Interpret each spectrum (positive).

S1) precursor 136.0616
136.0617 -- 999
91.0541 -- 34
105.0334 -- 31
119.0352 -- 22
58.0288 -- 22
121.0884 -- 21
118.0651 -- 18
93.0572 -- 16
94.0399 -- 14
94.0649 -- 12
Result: The ion is C5H6N5+. It comes off at 466 s.

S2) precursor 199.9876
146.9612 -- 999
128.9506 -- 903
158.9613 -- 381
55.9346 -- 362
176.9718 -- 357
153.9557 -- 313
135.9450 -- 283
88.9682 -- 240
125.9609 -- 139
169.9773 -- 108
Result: Likely inorganic or metal-containing ion. It comes off at 466 s.

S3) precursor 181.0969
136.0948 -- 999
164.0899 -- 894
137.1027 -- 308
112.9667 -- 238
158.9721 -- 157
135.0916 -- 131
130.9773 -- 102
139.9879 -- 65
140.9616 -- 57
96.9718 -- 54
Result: Ion formula probably C9H13N2O2+. Some main peaks are unassigned, so the spectrum may be mixed. It comes off at 468 s.

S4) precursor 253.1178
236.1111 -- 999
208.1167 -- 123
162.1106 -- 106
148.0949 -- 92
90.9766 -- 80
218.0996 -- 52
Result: The ion is C12H17N2O4+. A better scan would help confirm this. Some main peaks are unassigned, so the spectrum may be mixed. It comes off at 469 s.

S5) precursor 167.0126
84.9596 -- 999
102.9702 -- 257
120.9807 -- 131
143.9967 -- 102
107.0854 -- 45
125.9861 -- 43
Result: Likely inorganic or metal-containing ion. It comes off at 470 s.

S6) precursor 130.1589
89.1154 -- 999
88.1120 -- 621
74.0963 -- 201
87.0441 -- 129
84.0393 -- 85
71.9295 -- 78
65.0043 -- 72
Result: The ion is C8H20N+. Some main peaks are unassigned, so the spectrum may be mixed. It comes off at 471 s.

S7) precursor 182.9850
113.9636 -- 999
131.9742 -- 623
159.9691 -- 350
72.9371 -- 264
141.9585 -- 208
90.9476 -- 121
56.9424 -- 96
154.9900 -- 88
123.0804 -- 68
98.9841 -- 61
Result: Likely inorganic or metal-containing ion. It comes off at 474 s.

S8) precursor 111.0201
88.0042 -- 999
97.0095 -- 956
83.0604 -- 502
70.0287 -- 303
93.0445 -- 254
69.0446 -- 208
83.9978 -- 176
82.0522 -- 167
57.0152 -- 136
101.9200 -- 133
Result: No formula scored well. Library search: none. It comes off at 475 s.

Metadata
Organism or sample type: Komagataella phaffii
MS platform: Q Exactive HF
This injection: method: reverse phase, positive mode, DDA, Q Exactive HF
Dataset: Komagataella phaffii metabolites RP ACN
Repository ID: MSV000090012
